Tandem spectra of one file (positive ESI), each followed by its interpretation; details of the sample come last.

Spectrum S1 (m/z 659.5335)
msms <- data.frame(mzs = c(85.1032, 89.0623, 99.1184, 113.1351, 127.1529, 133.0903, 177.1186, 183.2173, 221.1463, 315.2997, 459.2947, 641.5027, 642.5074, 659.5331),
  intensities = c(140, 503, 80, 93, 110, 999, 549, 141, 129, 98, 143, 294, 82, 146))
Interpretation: By mass alone: 99.1184 C7H15+, 85.1032 C6H13+. Retention time: 7.4 min.

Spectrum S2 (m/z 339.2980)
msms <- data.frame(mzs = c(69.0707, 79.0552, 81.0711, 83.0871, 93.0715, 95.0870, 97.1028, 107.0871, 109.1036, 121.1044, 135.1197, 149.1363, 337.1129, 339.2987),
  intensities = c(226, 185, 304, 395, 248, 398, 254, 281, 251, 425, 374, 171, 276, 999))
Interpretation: By mass alone: 107.0871 C8H11+, 97.1028 C7H13+, 95.0870 C7H11+, 93.0715 C7H9+, 83.0871 C6H11+, 81.0711 C6H9+, 79.0552 C6H7+, 69.0707 C5H9+. Retention time: 8.0 min.

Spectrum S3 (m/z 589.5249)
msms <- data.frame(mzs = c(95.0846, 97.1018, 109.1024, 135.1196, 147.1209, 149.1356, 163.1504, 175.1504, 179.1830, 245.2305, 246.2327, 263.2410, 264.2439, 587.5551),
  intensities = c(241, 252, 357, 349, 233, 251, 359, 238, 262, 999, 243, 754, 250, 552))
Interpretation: By mass alone: 163.1504 C12H19+, 109.1024 C8H13+, 97.1018 C7H13+. Retention time: 9.5 min.

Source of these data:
Source: Homo sapiens
MS platform: maXis
Preparation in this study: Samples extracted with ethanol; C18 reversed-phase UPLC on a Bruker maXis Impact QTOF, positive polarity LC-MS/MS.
Material: feces
Clinical group: healthy late preterm infant
Method: C18 RP-UPLC maXis Impact positive mode
